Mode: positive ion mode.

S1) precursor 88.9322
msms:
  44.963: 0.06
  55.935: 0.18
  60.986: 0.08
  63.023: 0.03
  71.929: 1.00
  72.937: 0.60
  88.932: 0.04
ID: Likely inorganic or metal-containing ion. Estimated probability 0.80.

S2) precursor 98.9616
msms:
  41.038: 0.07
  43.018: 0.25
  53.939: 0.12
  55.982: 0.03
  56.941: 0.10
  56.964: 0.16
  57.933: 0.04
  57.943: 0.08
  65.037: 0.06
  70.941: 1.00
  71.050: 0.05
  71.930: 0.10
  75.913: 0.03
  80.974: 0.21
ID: Likely inorganic or metal-containing ion. Estimated probability 0.80.

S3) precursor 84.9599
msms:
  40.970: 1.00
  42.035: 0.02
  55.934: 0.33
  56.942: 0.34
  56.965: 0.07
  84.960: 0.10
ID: Likely inorganic or metal-containing ion. Estimated probability 0.80.

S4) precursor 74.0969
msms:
  42.035: 0.10
  44.049: 0.16  # C2H6N+ loss of C2H6
  46.000: 0.19
  46.065: 1.00  # C2H8N+ loss of C2H4
  46.209: 0.04
  49.988: 0.13
  56.937: 0.22
  74.096: 0.19  # precursor
ID: Tentative composition C4H12N+. Estimated probability 0.50.

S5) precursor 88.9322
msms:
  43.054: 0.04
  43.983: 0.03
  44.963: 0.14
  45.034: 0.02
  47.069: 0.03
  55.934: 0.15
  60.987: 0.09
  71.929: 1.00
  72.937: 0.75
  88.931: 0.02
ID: Likely inorganic or metal-containing ion. Estimated probability 0.80.

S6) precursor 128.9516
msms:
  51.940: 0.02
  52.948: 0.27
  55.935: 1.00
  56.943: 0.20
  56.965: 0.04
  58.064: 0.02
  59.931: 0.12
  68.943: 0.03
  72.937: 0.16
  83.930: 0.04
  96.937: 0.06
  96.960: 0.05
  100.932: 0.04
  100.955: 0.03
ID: Likely inorganic or metal-containing ion. Estimated probability 0.80.

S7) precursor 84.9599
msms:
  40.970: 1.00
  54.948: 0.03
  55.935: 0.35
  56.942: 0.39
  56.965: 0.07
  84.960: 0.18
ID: Likely inorganic or metal-containing ion. Estimated probability 0.80.

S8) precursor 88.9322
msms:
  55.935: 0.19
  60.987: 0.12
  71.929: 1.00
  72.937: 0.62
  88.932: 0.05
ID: Likely inorganic or metal-containing ion. Estimated probability 0.80.

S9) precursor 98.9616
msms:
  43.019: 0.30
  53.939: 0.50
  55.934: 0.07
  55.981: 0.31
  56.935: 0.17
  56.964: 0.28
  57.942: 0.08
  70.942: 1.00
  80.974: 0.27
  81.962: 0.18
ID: Likely inorganic or metal-containing ion. Estimated probability 0.80.

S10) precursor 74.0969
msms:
  44.050: 0.33  # C2H6N+ loss of C2H6
  44.991: 0.10
  46.065: 1.00  # C2H8N+ loss of C2H4
  46.090: 0.03
  56.050: 0.07
  56.935: 0.45
  74.097: 0.35  # precursor
ID: Tentative composition C4H12N+. Estimated probability 0.50.

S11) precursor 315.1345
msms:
  85.028: 0.07  # C4H5O2+
  96.044: 0.04  # C5H6NO+
  100.039: 0.06  # C4H6NO2+
  110.060: 0.04  # C6H8NO+
  127.074: 0.04
  136.075: 0.18  # C8H10NO+ loss of C9H9NO3
  137.060: 0.03  # C8H9O2+ loss of C9H10N2O2
  138.054: 0.08  # C7H8NO2+ loss of C10H11NO2
  148.077: 0.04
  150.091: 0.08  # C9H12NO+ loss of C8H7NO3
  161.071: 0.03  # C9H9N2O+ loss of C8H10O3
  172.076: 0.03  # C11H10NO+ loss of C6H9NO3
  174.091: 0.15  # C11H12NO+ loss of C6H7NO3
  178.086: 0.05  # C10H12NO2+ loss of C7H7NO2
  187.088: 0.03
  190.086: 0.04  # C11H12NO2+ loss of C6H7NO2
  213.103: 0.04  # C13H13N2O+ loss of C4H6O3
  214.085: 0.04  # C13H12NO2+ loss of C4H7NO2
  227.118: 0.05  # C14H15N2O+ loss of C3H4O3
  231.112: 0.10  # C13H15N2O2+ loss of C4H4O2
  233.127: 0.03
  238.106: 0.03
  243.112: 0.17  # C14H15N2O2+ loss of C3H4O2
  244.116: 0.03
  245.127: 0.06
  251.118: 0.03  # C16H15N2O+ loss of CH2O2 + H2O
  252.099: 0.03
  255.112: 0.17  # C15H15N2O2+ loss of C2H4O2
  269.128: 0.11  # C16H17N2O2+ loss of CH2O2
  270.115: 0.05
  272.115: 0.04  # C15H16N2O3+•
  273.121: 0.06
  279.111: 0.03
  287.139: 0.16  # C16H19N2O3+ loss of CO
  297.122: 0.06  # C17H17N2O3+ loss of H2O
  315.133: 1.00  # precursor
ID: Likely formula C17H18N2O4 ([M+H]+, ion C17H19N2O4+). Estimated probability 0.73.

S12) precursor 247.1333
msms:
  43.018: 0.06  # C2H3O+
  67.054: 0.03
  69.070: 0.03
  79.054: 0.03
  81.070: 0.07  # C6H9+ loss of C9H10O3
  83.012: 0.03
  97.065: 0.03
  105.069: 0.04
  109.064: 0.04  # C7H9O+ loss of C8H10O2
  111.044: 0.05  # C6H7O2+ loss of C9H12O
  121.066: 0.03
  123.080: 0.06  # C8H11O+ loss of C7H8O2
  128.872: 0.05
  145.101: 0.05  # C11H13+ loss of C4H6O3
  151.075: 1.00  # C9H11O2+ loss of C6H8O
  163.074: 0.05  # C10H11O2+ loss of C5H8O
  172.862: 0.09
  173.096: 0.05  # C12H13O+ loss of C3H6O2
  175.073: 0.03
  175.111: 0.04
  177.092: 0.07
  183.116: 0.03
  186.103: 0.04
  187.073: 0.03
  187.112: 0.05  # C13H15O+ loss of C2H4O2
  188.085: 0.05
  190.097: 0.04
  191.071: 0.03
  191.106: 0.08  # C12H15O2+ loss of C3H4O
  196.088: 0.03
  203.106: 0.59  # C13H15O2+ loss of C2H4O
  205.121: 0.11
  211.110: 0.04
  214.099: 0.08
  229.121: 0.23  # C15H17O2+ loss of H2O
  247.130: 0.09  # precursor
ID: Ion formula C15H19O3+; adduct and structure open. Estimated probability 1.00.
Structure candidates for C15H20O4 [M+H-H2O]+, most likely first: Gamma-CEHC, Cc1c(O)cc2c(c1C)OC(C)(CCC(=O)O)CC2 30% | Cc1cc2c(c(C)c1O)CCC(C)(CCC(=O)O)O2 6% | Cc1cc(O)c(C)c2c1OC(C)(CCC(=O)O)CC2 4% | not listed 60%

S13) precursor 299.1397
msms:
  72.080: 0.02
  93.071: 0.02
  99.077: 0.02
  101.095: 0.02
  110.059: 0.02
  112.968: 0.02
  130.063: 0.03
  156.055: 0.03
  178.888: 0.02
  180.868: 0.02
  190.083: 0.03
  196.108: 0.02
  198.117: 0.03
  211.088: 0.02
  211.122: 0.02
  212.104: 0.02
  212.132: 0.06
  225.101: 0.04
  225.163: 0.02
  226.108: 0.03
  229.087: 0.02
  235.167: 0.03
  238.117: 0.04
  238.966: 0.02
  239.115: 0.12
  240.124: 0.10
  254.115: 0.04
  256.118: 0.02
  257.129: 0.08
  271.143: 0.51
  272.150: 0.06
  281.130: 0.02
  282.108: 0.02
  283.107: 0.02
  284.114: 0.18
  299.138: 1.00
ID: Precursor loses CO to 271.143, C2H2O to 257.129.

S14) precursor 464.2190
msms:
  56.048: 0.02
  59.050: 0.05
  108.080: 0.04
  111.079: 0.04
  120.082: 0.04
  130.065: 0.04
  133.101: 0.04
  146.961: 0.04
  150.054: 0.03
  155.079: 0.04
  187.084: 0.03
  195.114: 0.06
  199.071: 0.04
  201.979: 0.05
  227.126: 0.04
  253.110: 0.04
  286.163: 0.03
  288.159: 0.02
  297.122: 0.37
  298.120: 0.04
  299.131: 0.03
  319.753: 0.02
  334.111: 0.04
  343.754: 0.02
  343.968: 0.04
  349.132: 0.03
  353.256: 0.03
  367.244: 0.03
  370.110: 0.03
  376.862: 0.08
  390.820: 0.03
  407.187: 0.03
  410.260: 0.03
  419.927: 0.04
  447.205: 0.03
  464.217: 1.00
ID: Small ions: 133.101 C10H13+, 130.065 C9H8N+, 108.080 C7H10N+.

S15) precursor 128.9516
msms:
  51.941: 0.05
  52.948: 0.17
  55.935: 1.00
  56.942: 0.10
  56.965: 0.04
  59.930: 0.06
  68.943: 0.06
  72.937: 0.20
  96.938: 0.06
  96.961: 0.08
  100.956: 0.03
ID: Likely inorganic or metal-containing ion. Estimated probability 0.80.

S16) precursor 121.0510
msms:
  52.018: 0.06  # C3H2N+ loss of C2H3N3
  67.029: 0.15  # C3H3N2+ loss of C2H2N2
  77.039: 0.03
  94.040: 0.63  # C4H4N3+ loss of HCN
  121.051: 1.00  # precursor
ID: [M+H]+ of C5H4N4, probably Purine, c1ncc2nc[nH]c2n1. Estimated probability 0.86.
Structure candidates for C5H4N4 [M+H]+, most likely first: Purine, c1ncc2nc[nH]c2n1 86% | not listed 14%

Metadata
Organism: Homo sapiens
Acquired on: 6545 Q-TOF LC/MS
Study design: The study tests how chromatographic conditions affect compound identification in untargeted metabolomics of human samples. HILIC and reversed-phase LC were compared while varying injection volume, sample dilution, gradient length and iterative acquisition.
Sample metadata: dose: 15 uL injection
Study: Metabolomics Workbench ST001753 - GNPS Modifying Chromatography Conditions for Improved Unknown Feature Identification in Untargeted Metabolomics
